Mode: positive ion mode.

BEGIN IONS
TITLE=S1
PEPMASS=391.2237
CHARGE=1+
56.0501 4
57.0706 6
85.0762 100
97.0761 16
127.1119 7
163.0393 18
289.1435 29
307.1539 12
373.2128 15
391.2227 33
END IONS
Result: Precursor loses H2O to 373.2128. Ranked ion formulas (unconfirmed): C21H31N2O5+ (89% of fragment height). If right, neutral C21H30N2O5, [M+H]+. Assuming C21H31N2O5+: main product ions: 373.2128 C21H29N2O4+, 307.1539 C17H23O5+, 289.1435 C17H21O4+, 163.0393 C9H7O3+, 127.1119 C8H15O+, 97.0761 C5H9N2+, 85.0762 C4H9N2+, 57.0706 C4H9+, 56.0501 C3H6N+. RT 9.4 min.

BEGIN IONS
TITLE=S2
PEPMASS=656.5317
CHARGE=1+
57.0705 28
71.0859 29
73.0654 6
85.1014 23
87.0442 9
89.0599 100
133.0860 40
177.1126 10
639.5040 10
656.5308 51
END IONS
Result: Likely CCCCCCCCCCCCCCCCOCCOCCOCCOCCOCCOCCOCCOCCOCCO or a close isomer (C34H70O10, [M+NH4]+). RT 10.6 min.
Peak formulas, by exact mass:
  m/z 57.0705 C4H9+
  m/z 71.0859 C5H11+
  m/z 73.0654 C4H9O+
  m/z 85.1014 C6H13+
  m/z 87.0442 C4H7O2+
  m/z 639.5040 C34H71O10+ (NH3 lost)
  m/z 656.5308 precursor
Chance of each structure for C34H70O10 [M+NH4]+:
  CCCCCCCCCCCCCCCCOCCOCCOCCOCCOCCOCCOCCOCCOCCO 71%
  not listed 29%

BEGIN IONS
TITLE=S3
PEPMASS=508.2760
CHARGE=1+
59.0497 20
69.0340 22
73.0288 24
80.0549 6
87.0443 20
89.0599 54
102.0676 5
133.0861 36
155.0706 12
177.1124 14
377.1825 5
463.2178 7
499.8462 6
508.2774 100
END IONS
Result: Precursor loses C2H7N to 463.2178. Ranked ion formulas (unconfirmed): C23H42NO11+ (77% of fragment height). Assuming C23H42NO11+: fragments: 463.2178 C21H35O11+, 155.0706 C8H11O3+, 89.0599 C4H9O2+, 87.0443 C4H7O2+, 73.0288 C3H5O2+, 69.0340 C4H5O+, 59.0497 C3H7O+. RT 6.8 min.

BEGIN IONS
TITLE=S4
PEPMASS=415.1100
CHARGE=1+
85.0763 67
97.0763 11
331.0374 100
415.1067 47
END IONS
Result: Small ions: 97.0763 C5H9N2+, 85.0763 C4H9N2+. RT 9.1 min.

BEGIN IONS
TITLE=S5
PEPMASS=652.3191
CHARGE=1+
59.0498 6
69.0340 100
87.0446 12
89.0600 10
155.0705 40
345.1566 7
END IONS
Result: Likely formula C29H46O15 ([M+NH4]+, ion C29H50NO15+). RT 8.3 min.
Peak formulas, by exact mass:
  m/z 59.0498 C3H7O+
  m/z 69.0340 C4H5O+
  m/z 87.0446 C4H7O2+
  m/z 89.0600 C4H9O2+
  m/z 155.0705 C8H11O3+
Chance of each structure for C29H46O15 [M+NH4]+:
  COC(=O)CC(C)OC(=O)CC(C)OC(=O)CC(C)OC(=O)CC(C)OC(=O)CC(C)OC(=O)CC(C)OC(=O)CC(C)O (in silico) 17%
  not listed 83%

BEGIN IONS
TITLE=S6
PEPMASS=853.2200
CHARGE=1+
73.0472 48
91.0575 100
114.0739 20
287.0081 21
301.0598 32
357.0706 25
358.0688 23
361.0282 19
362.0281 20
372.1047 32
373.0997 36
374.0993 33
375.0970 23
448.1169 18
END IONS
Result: Not annotated. RT 12.0 min.

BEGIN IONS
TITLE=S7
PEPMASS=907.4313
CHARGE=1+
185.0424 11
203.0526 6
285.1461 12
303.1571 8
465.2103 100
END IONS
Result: Best ion formula, uncertain: C44H68NaO18+. RT 7.2 min.
Peak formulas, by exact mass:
  m/z 185.0424 C6H10NaO5+
  m/z 203.0526 C6H12NaO6+
  m/z 285.1461 C16H22NaO3+
  m/z 303.1571 C16H24NaO4+
  m/z 465.2103 C22H34NaO9+

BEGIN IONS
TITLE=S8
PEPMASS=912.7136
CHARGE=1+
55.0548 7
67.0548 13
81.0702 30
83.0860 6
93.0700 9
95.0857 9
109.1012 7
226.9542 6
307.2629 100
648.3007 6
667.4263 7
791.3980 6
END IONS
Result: Small ions: 109.1012 C8H13+, 95.0857 C7H11+, 93.0700 C7H9+, 83.0860 C6H11+, 81.0702 C6H9+, 67.0548 C5H7+. RT 12.4 min.

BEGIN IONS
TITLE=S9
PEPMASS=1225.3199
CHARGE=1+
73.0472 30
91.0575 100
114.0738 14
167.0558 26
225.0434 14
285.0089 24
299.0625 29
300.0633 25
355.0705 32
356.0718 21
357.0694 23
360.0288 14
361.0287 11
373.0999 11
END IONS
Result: Unassigned. RT 11.3 min.

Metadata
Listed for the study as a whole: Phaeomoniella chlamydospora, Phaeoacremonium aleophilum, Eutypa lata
Acquired on: Q Exactive
Material: fungal culture extract
Dataset: Fungal Siderophores
Tags: Wine, Fungus, Siderophore
Accession: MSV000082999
